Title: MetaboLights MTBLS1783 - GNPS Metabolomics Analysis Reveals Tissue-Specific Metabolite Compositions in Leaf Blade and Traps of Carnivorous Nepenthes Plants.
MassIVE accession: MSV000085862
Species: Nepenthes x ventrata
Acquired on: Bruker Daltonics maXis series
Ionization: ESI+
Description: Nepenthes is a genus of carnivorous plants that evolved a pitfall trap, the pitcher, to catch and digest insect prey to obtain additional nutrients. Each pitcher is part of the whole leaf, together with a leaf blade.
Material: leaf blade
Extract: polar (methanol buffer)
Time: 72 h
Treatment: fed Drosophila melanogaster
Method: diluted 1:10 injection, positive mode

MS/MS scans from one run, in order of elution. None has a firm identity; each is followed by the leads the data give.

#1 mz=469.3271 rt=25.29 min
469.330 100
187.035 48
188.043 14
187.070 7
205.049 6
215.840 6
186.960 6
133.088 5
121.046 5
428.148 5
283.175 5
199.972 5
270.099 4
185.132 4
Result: Best ion formula, uncertain: C30H45O4+. This scan alone may not settle the call.

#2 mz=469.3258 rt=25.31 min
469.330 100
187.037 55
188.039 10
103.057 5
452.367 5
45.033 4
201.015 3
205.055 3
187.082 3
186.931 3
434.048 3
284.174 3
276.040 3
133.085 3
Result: Best ion formula, uncertain: C30H45O4+. This scan alone may not settle the call.

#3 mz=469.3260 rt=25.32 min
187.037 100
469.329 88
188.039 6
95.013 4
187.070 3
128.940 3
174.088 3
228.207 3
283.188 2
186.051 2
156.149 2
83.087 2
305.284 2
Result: Best ion formula, uncertain: C30H45O4+. This scan alone may not settle the call. Some main peaks are unassigned, so the spectrum may be mixed.

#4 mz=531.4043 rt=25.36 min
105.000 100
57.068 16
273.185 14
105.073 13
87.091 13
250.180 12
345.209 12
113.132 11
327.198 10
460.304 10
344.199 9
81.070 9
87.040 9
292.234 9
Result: [M+H]+ of C30H58O5S; probably Didodecyl 3,3'-sulphinylbispropionate, CCCCCCCCCCCCOC(=O)CC[S+]([O-])CCC(=O)OCCCCCCCCCCCC or a near isomer. (p = 0.70).
Assigned peaks: 81.070 C6H9+; 105.000 C3H5O2S+; 105.073 C5H13S+; 113.132 C8H17+; 273.185 C18H25O2+; 345.209 C18H33O4S+
Structure candidates for C30H58O5S [M+H]+, most likely first: Didodecyl 3,3'-sulphinylbispropionate, CCCCCCCCCCCCOC(=O)CC[S+]([O-])CCC(=O)OCCCCCCCCCCCC 70%; not listed 30%

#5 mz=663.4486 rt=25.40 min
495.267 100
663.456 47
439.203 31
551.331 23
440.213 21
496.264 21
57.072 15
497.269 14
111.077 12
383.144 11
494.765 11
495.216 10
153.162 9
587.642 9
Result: Likely Tris(2,4-di-tert-butylphenyl)phosphate, CC(C)(C)c1ccc(OP(=O)(Oc2ccc(C(C)(C)C)cc2C(C)(C)C)Oc2ccc(C(C)(C)C)cc2C(C)(C)C)c(C(C)(C)C)c1 (C42H63O4P, [M+H]+). Class: Organic phosphoric acids and derivatives. (p = 0.77).
Assigned peaks: 153.162 C11H21+; 439.203 C26H32O4P+; 440.213 C26H33O4P+•; 495.267 C30H40O4P+; 551.331 C34H48O4P+; 663.456 C42H64O4P+ (precursor)
Structure candidates for C42H63O4P [M+H]+, most likely first: Tris(2,4-di-tert-butylphenyl)phosphate, CC(C)(C)c1ccc(OP(=O)(Oc2ccc(C(C)(C)C)cc2C(C)(C)C)Oc2ccc(C(C)(C)C)cc2C(C)(C)C)c(C(C)(C)C)c1 77%; not listed 23%

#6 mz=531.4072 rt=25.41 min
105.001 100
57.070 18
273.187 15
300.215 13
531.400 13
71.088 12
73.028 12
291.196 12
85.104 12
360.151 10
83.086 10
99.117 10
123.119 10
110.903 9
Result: [M+H]+ of C30H58O5S; probably CCCCCCCCCCCCOC(=O)CCSCCC(=O)OCCCCCCC(O)CCCCC or a near isomer. Class: Carboxylic acids and derivatives. (p = 0.82).
Assigned peaks: 57.070 C4H9+; 73.028 C3H5O2+; 83.086 C6H11+; 99.117 C7H15+; 105.001 C3H5O2S+; 273.187 C15H29O2S+
Structure candidates for C30H58O5S [M+H]+, most likely first: Didodecyl 3,3'-sulphinylbispropionate, CCCCCCCCCCCCOC(=O)CC[S+]([O-])CCC(=O)OCCCCCCCCCCCC 30%; CCCCCCCCCCCCOC(=O)CCSCCC(=O)OCCCCCCC(O)CCCCC 5%; CCCCCCCCCCCCOC(=O)CCSCC(O)C(=O)OCCCCCCCCCCCC 4%; CC(C)CCCCCCCCCOC(=O)CC[S+]([O-])CCC(=O)OCCCCCCCCCC(C)C (in silico) 3%; CCCCCCCCCCCCOC(=O)CCSCCC(=O)OCCCCCCCCCCCCO (in silico) 3%; not listed 55%

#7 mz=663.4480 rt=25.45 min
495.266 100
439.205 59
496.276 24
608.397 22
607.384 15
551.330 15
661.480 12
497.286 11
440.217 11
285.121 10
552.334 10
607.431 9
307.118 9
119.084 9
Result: Best ion formula, uncertain: C42H64O4P+. This scan alone may not settle the call. (p = 0.83).
Assigned peaks: 119.084 C9H11+; 439.205 C26H32O4P+; 495.266 C30H40O4P+; 496.276 C30H41O4P+•; 551.330 C34H48O4P+; 607.431 C39H60O3P+ (C3H4O lost); 608.397 C38H57O4P+•
Structure candidates for C42H63O4P [M+H]+, most likely first: Tris(2,4-di-tert-butylphenyl)phosphate, CC(C)(C)c1ccc(OP(=O)(Oc2ccc(C(C)(C)C)cc2C(C)(C)C)Oc2ccc(C(C)(C)C)cc2C(C)(C)C)c(C(C)(C)C)c1 27%; tris(2,3-ditert-butylphenyl) phosphate, CC(C)(C)c1cccc(OP(=O)(Oc2cccc(C(C)(C)C)c2C(C)(C)C)Oc2cccc(C(C)(C)C)c2C(C)(C)C)c1C(C)(C)C 4%; tris(2,6-ditert-butylphenyl) phosphate, CC(C)(C)c1cccc(C(C)(C)C)c1OP(=O)(Oc1c(C(C)(C)C)cccc1C(C)(C)C)Oc1c(C(C)(C)C)cccc1C(C)(C)C 3%; not listed 66%

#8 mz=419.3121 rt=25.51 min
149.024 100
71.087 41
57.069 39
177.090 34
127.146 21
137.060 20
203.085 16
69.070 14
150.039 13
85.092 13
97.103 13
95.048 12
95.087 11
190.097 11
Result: Best ion formula, uncertain: C26H43O4+. Class: Benzene and substituted derivatives. (p = 0.89).
Assigned peaks: 57.069 C4H9+; 69.070 C5H9+; 95.048 C6H7O+; 137.060 C8H9O2+; 149.024 C8H5O3+; 177.090 C11H13O2+; 190.097 C12H14O2+•
Structure candidates for C26H42O4 [M+H]+, most likely first: Diisononyl phthalate, CC(C)CCCCCCOC(=O)c1ccccc1C(=O)OCCCCCCC(C)C 7%; Bis(3,5,5-trimethylhexyl) phthalate, CC(CCOC(=O)c1ccccc1C(=O)OCCC(C)CC(C)(C)C)CC(C)(C)C 3%; not listed 90%
